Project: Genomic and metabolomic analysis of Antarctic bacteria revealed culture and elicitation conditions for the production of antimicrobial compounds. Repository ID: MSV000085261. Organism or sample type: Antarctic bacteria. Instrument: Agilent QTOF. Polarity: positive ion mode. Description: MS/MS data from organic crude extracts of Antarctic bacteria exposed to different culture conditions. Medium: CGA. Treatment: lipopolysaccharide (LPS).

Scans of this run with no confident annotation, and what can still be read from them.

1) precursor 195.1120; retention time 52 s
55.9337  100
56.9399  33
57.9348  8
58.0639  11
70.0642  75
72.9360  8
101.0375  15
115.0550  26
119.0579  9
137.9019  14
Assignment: Composition C10H15N2O2+; not identified further. A better scan would help confirm this. Some main peaks are unassigned, so the spectrum may be mixed.

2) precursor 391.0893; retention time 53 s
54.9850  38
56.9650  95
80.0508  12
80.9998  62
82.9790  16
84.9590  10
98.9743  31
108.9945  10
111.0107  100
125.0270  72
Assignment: Small ions: 80.0508 C5H6N+.

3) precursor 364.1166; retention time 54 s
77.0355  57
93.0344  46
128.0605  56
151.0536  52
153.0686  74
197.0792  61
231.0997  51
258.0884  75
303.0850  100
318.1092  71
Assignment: Ion formula probably C21H18NO5+.
Peak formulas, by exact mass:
  93.0344 C6H5O+
  151.0536 C12H7+
  153.0686 C12H9+
  318.1092 C20H16NO3+ (loss of CH2O2)
Chance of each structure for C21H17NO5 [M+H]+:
  CC1(C)OC(=O)C(=CNc2cccc(O)c2)c2c1ccc1ccc(=O)oc21: 0.19
  O=C(O)C1C2C=CC3(CN(c4ccc(Oc5ccccc5)cc4)C(=O)C13)O2: 0.14
  COc1ccc(-c2oc3c(c2CC(=O)O)c(=O)n(C)c2ccccc32)cc1: 0.05
  other: 0.62

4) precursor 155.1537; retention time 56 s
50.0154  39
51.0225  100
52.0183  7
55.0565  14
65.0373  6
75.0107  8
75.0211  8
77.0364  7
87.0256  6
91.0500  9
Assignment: Likely formula C9H18N2 ([M+H]+, ion C9H19N2+).
Peak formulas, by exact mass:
  51.0225 C4H3+
  65.0373 C5H5+ (loss of C4H14N2)

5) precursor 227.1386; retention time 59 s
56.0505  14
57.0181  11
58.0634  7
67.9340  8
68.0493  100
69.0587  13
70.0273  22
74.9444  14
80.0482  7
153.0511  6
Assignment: Likely formula C11H18N2O3 ([M+H]+, ion C11H19N2O3+).
Peak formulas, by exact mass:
  56.0505 C3H6N+
  58.0634 C3H8N+
  68.0493 C4H6N+
  70.0273 C3H4NO+
  80.0482 C5H6N+
Chance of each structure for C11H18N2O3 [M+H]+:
  CC(C)CC1NC(=O)C2C(O)CCN2C1=O: 0.10
  cyclo(L-Leu-L-4-Hyp), CC(C)CC1NC(=O)C2CC(O)CN2C1=O: 0.09
  CCC(C)C1NC(=O)C2C(O)CCN2C1=O: 0.06
  CCC(C)C1NC(=O)C2CC(O)CN2C1=O: 0.04
  other: 0.71

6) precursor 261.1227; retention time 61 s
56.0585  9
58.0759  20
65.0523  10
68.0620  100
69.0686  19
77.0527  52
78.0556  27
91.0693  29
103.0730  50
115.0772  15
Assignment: Likely cyclo(tyrosyl-prolyl), O=C1NC(Cc2ccc(O)cc2)C(=O)N2CCCC12 or a close isomer (C14H16N2O3, [M+H]+). Class: Carboxylic acids and derivatives. A better scan would help confirm this.
Peak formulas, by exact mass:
  69.0686 C5H9+
  78.0556 C2H8NO2+
Chance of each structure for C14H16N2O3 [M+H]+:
  cyclo(tyrosyl-prolyl), O=C1NC(Cc2ccc(O)cc2)C(=O)N2CCCC12: 0.86
  other: 0.14

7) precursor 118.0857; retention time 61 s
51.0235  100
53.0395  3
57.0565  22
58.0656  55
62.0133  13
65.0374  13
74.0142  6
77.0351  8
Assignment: Ion formula probably C5H12NO2+.
Peak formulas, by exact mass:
  51.0235 C4H3+ (loss of CH9NO2)
  58.0656 C3H8N+ (loss of C2H4O2)
  65.0374 C5H5+ (loss of 2 H2O + NH3)

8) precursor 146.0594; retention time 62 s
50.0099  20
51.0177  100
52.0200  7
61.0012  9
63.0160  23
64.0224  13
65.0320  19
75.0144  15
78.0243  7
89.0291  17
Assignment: Composition C9H8NO+; not identified further. Some main peaks are unassigned, so the spectrum may be mixed.

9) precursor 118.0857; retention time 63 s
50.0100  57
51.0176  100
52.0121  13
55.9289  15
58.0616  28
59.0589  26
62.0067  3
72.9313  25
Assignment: Composition C5H12NO2+; not identified further. A better scan would help confirm this. Some main peaks are unassigned, so the spectrum may be mixed.

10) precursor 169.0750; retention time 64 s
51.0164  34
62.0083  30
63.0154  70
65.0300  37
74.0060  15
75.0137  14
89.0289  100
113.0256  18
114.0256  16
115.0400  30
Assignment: Composition C11H9N2+; not identified further. A better scan would help confirm this. Some main peaks are unassigned, so the spectrum may be mixed.

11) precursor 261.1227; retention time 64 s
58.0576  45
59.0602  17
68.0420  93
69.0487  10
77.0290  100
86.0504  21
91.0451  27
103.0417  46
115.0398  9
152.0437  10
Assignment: Ion formula probably C14H17N2O3+. A better scan would help confirm this. Some main peaks are unassigned, so the spectrum may be mixed.

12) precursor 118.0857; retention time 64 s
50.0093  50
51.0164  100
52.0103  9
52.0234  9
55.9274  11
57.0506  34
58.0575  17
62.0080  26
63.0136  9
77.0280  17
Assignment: Composition C5H12NO2+; not identified further. A better scan would help confirm this. Some main peaks are unassigned, so the spectrum may be mixed.

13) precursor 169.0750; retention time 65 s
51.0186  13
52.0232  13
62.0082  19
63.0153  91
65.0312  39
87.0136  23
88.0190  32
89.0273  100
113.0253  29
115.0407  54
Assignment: Likely formula C11H8N2 ([M+H]+, ion C11H9N2+). A better scan would help confirm this.
Chance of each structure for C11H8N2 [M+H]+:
  Norharman, c1ccc2c(c1)[nH]c1cnccc12: 0.48
  C1=Cc2c[nH]c3cccc(c23)C=N1: 0.04
  other: 0.48

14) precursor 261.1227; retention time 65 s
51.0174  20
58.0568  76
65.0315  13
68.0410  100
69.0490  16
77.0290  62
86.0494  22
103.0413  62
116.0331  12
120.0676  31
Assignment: Ion formula probably C14H17N2O3+. A better scan would help confirm this. Some main peaks are unassigned, so the spectrum may be mixed.

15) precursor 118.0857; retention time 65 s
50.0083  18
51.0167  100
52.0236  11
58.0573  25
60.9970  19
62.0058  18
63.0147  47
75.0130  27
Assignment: Composition C5H12NO2+; not identified further. A better scan would help confirm this. Some main peaks are unassigned, so the spectrum may be mixed.

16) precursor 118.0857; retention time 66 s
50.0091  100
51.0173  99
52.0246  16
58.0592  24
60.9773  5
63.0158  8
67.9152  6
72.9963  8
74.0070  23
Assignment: Composition C5H12NO2+; not identified further. A better scan would help confirm this. Some main peaks are unassigned, so the spectrum may be mixed.

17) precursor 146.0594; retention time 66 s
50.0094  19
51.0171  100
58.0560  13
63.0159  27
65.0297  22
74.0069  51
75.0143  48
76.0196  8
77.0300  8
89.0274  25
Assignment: Composition C9H8NO+; not identified further. Some main peaks are unassigned, so the spectrum may be mixed.

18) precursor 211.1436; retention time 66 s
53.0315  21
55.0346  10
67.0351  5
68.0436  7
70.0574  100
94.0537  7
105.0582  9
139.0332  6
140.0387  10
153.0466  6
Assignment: Ion formula probably C11H19N2O2+. A better scan would help confirm this. Some main peaks are unassigned, so the spectrum may be mixed.

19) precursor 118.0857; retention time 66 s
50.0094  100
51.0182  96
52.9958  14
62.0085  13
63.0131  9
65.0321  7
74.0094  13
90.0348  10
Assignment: Composition C5H12NO2+; not identified further. A better scan would help confirm this. Some main peaks are unassigned, so the spectrum may be mixed.

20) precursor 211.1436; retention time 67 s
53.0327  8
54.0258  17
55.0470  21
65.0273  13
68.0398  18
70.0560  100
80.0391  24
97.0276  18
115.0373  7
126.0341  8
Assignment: Ion formula probably C11H19N2O2+. A better scan would help confirm this. Some main peaks are unassigned, so the spectrum may be mixed.

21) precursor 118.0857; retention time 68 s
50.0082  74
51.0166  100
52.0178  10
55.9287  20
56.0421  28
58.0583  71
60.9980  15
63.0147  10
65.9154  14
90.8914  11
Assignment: Composition C5H12NO2+; not identified further. A better scan would help confirm this. Some main peaks are unassigned, so the spectrum may be mixed.

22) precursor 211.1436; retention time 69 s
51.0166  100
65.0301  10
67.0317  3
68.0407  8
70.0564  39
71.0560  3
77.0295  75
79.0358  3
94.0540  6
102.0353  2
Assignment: Ion formula probably C11H19N2O2+. A better scan would help confirm this. Some main peaks are unassigned, so the spectrum may be mixed.

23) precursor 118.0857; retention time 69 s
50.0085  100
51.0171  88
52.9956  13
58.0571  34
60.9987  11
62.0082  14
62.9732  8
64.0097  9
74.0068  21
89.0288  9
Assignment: Composition C5H12NO2+; not identified further. A better scan would help confirm this. Some main peaks are unassigned, so the spectrum may be mixed.

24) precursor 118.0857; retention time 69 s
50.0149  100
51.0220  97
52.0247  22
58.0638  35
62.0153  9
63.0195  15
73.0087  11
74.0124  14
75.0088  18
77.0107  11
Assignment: Ion formula probably C5H12NO2+. Class: Carboxylic acids and derivatives.
Peak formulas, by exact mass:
  51.0220 C4H3+ (loss of CH9NO2)
  58.0638 C3H8N+ (loss of C2H4O2)

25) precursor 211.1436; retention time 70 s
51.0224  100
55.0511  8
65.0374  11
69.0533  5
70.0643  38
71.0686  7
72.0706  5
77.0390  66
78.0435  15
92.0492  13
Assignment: Likely formula C11H18N2O2 ([M+H]+, ion C11H19N2O2+).
Peak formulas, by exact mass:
  51.0224 C4H3+
  65.0374 C5H5+
  70.0643 C4H8N+
  77.0390 C6H5+
  92.0492 C6H6N+

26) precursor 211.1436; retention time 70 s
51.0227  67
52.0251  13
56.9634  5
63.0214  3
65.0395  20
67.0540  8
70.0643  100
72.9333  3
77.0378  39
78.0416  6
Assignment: Likely formula C11H18N2O2 ([M+H]+, ion C11H19N2O2+).
Peak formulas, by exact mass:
  51.0227 C4H3+
  65.0395 C5H5+
  67.0540 C5H7+
  70.0643 C4H8N+
  77.0378 C6H5+

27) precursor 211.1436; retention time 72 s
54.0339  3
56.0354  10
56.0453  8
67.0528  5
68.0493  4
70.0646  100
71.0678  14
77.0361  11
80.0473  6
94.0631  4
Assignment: [M+H]+ of C11H18N2O2; a weak lead is Cyclo(proline-leucine), CC(C)CC1NC(=O)C2CCCN2C1=O or something close to it. Class: Carboxylic acids and derivatives.
Peak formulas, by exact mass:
  67.0528 C5H7+
  68.0493 C4H6N+
  70.0646 C4H8N+
Chance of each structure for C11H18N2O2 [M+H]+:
  Cyclo(proline-leucine), CC(C)CC1NC(=O)C2CCCN2C1=O: 0.51
  other: 0.49

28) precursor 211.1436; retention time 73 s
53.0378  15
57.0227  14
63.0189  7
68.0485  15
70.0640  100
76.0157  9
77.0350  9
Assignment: [M+H]+ of C11H18N2O2; a weak lead is Cyclo(proline-leucine), CC(C)CC1NC(=O)C2CCCN2C1=O or something close to it. Class: Carboxylic acids and derivatives.
Peak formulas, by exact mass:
  53.0378 C4H5+
  68.0485 C4H6N+
  70.0640 C4H8N+
Chance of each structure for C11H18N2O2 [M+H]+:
  Cyclo(proline-leucine), CC(C)CC1NC(=O)C2CCCN2C1=O: 0.56
  other: 0.44

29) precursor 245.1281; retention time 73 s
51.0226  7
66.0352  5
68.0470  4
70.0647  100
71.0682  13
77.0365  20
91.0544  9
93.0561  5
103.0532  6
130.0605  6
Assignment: Likely cyclo(L-Phe-D-Pro), O=C1NC(Cc2ccccc2)C(=O)N2CCCC12 or a close isomer (C14H16N2O2, [M+H]+).
Peak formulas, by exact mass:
  51.0226 C4H3+
  66.0352 C4H4N+
  70.0647 C4H8N+
  91.0544 C7H7+
  103.0532 C8H7+
Chance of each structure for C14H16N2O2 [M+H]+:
  cyclo(L-Phe-D-Pro), O=C1NC(Cc2ccccc2)C(=O)N2CCCC12: 0.70
  other: 0.30

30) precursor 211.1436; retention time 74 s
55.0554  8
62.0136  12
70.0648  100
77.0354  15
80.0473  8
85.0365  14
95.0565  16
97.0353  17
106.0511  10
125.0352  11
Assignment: Likely formula C11H18N2O2 ([M+H]+, ion C11H19N2O2+).
Peak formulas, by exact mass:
  55.0554 C4H7+
  70.0648 C4H8N+
  125.0352 C5H5N2O2+ (loss of C6H14)
Chance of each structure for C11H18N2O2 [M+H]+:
  Cyclo(proline-leucine), CC(C)CC1NC(=O)C2CCCN2C1=O: 0.19
  other: 0.81

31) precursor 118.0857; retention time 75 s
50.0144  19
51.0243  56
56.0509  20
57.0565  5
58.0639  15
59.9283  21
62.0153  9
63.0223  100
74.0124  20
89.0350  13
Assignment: Ion formula probably C5H12NO2+.

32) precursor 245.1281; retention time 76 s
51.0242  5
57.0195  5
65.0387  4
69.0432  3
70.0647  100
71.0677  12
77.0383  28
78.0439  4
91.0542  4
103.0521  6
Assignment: Likely cyclo(L-Phe-D-Pro), O=C1NC(Cc2ccccc2)C(=O)N2CCCC12 or a close isomer (C14H16N2O2, [M+H]+).
Peak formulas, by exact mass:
  51.0242 C4H3+
  65.0387 C5H5+
  70.0647 C4H8N+
  77.0383 C6H5+
  91.0542 C7H7+
Chance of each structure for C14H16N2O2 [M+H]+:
  cyclo(L-Phe-D-Pro), O=C1NC(Cc2ccccc2)C(=O)N2CCCC12: 0.71
  other: 0.29

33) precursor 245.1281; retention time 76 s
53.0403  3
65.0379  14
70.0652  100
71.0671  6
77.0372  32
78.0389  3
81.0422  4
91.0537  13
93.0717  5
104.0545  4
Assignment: [M+H]+ of C14H16N2O2; a weak lead is cyclo(L-Phe-D-Pro), O=C1NC(Cc2ccccc2)C(=O)N2CCCC12 or something close to it.
Peak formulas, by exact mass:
  65.0379 C5H5+
  70.0652 C4H8N+
  77.0372 C6H5+
  91.0537 C7H7+
Chance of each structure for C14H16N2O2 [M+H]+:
  cyclo(L-Phe-D-Pro), O=C1NC(Cc2ccccc2)C(=O)N2CCCC12: 0.70
  other: 0.30

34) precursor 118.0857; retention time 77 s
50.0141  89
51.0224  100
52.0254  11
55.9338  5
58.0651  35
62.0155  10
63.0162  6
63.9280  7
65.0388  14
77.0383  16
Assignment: Ion formula probably C5H12NO2+. Class: Carboxylic acids and derivatives.
Peak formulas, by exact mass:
  51.0224 C4H3+ (loss of CH9NO2)
  58.0651 C3H8N+ (loss of C2H4O2)
  65.0388 C5H5+ (loss of 2 H2O + NH3)
